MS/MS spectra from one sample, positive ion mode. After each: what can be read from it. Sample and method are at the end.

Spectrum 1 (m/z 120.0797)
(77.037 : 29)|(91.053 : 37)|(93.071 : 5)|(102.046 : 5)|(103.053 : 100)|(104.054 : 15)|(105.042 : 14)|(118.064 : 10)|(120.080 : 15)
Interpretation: Precursor loses NH3 to 103.053. By mass alone: 91.053 C7H7+. Commonly read as 91.053 (benzyl or tropylium), though other structures fit. Retention time: 0.5 min.

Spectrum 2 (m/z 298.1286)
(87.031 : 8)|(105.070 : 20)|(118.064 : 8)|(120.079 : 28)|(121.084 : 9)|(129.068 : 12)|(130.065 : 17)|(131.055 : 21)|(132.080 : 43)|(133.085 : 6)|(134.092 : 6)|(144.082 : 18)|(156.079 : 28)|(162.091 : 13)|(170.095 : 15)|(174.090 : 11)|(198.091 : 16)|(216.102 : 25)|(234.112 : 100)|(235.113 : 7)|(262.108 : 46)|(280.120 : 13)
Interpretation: Ion C14H20NO6+, likely [M+H]+ of C14H19NO6; structure open. Retention time: 0.6 min.

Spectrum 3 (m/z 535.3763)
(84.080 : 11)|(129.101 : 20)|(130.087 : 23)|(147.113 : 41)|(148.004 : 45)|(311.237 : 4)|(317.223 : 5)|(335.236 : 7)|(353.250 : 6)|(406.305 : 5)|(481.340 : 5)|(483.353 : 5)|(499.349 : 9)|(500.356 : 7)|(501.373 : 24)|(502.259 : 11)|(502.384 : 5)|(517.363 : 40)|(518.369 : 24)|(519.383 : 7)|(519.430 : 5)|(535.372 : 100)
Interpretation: Ion C30H51N2O6+, likely [M+H]+ of C30H50N2O6; structure open. Retention time: 4.0 min.

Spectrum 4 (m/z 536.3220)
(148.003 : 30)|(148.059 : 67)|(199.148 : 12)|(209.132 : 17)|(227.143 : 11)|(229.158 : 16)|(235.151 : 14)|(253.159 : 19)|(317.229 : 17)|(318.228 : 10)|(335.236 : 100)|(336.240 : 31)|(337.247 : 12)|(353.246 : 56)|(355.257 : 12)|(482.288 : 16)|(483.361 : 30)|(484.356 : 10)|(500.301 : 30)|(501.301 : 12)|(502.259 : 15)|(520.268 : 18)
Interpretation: Precursor loses 3 H2O to 482.288. Retention time: 4.4 min.

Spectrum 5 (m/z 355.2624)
(143.084 : 70) C11H11+|(145.100 : 66) C11H13+|(157.100 : 53) C12H13+ loss of C12H22O2|(169.100 : 46) C13H13+ loss of C11H22O2|(183.116 : 60) C14H15+ loss of C10H20O2|(185.131 : 50) C14H17+ loss of C10H18O2|(196.124 : 31) C15H16+•|(197.132 : 32) C15H17+ loss of C9H18O2|(199.147 : 38) C15H19+ loss of C9H16O2|(209.132 : 65) C16H17+ loss of C8H18O2|(210.137 : 29)|(225.164 : 49)|(227.142 : 41) C16H19O+ loss of C8H16O|(235.147 : 100)|(245.153 : 61) C16H21O2+ loss of C8H14|(253.158 : 56) C18H21O+ loss of C6H14O|(271.169 : 48) C18H23O2+ loss of C6H12|(297.185 : 56)|(311.200 : 27) C21H27O2+ loss of C3H8|(317.225 : 51)|(335.236 : 34)|(353.248 : 35)
Interpretation: Ion formula C24H35O2+; adduct and structure open. May be an in-source fragment. (p = 0.92). Retention time: 4.9 min.

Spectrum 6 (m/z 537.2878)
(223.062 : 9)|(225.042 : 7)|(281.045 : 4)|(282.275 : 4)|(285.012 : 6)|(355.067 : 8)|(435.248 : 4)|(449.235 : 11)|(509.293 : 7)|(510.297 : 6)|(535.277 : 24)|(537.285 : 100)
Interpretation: Reads as siloxane background ion. (p = 0.95). Retention time: 8.5 min.

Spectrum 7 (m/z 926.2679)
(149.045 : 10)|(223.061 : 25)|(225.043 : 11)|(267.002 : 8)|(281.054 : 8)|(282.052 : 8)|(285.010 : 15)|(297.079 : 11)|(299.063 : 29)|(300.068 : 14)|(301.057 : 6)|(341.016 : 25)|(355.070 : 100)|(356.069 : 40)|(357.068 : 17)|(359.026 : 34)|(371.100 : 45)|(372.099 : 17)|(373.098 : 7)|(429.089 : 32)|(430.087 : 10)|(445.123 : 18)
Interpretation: Reads as siloxane background ion. (p = 0.95). Retention time: 11.0 min.

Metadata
Organism: Mus musculus
MS platform: maXis
Treatment: DREADD stimulation
Material: cecal content
Genotype: ChAT-Cre
Method: C18 UHPLC maXis positive
Time: post-injection day 10
Extract: 50% methanol
Latitude and longitude as deposited: 34.15 N, 118.14 W
Project: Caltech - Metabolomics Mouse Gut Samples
Keywords: mouse, fecal, cecum
Repository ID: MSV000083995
